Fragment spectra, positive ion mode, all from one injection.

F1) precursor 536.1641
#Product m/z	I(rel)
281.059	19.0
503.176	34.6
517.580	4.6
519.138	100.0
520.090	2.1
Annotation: Likely siloxane background ion. A better scan would help confirm this. Estimated probability 0.93. Retention 2437 s.

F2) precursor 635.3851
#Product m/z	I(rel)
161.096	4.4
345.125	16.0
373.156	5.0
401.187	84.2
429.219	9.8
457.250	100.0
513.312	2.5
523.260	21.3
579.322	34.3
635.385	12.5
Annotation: Precursor loses C4H8 to 579.322. Tentative formulas, best first: C39H56O5P+ 0.10. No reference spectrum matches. Retention 2445 s.

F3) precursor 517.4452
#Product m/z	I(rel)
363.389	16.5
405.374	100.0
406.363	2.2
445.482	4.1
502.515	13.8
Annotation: Tentative formulas, best first: C30H61O6+ 0.37. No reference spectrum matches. Retention 2452 s.

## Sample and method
Species: Homo sapiens
Instrument: LTQ Orbitrap Velos
Time: 24 h
Treatment: mock infection (control)
Method: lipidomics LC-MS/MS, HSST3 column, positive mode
Material: primary lung fibroblasts
Project: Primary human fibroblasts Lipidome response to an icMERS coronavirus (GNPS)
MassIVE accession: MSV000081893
